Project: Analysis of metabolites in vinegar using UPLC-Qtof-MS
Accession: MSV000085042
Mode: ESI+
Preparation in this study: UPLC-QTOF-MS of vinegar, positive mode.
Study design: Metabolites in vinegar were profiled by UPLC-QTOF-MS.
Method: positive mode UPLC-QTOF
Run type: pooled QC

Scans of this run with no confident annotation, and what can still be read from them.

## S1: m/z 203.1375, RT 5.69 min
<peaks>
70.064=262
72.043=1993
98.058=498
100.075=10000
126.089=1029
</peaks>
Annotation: [M+H]+ of C9H18N2O3; best candidate, uncertain: N-Acetylisoputreanine, CC(=O)NCCCNCCCC(=O)O.
Fragment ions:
- m/z 72.043 C3H6NO+
- m/z 98.058 C5H8NO+
- m/z 100.075 C5H10NO+
- m/z 126.089 C7H12NO+ (C2H7NO2 lost)
Possible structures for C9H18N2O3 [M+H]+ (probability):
- N-Acetylisoputreanine, CC(=O)NCCCNCCCC(=O)O, p=0.68
- something else, p=0.32

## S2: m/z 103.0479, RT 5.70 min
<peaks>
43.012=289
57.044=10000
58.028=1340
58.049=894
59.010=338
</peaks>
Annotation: Low-mass fragments fit 58.028 C2H4NO+, 57.044 C2H5N2+.

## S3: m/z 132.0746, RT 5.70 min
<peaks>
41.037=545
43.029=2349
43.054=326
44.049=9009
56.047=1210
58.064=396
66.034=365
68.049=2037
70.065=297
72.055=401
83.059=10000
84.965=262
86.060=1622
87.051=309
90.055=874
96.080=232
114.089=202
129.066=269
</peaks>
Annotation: Best ion formula, uncertain: C4H10N3O2+. This spectrum alone may not be enough to confirm it.
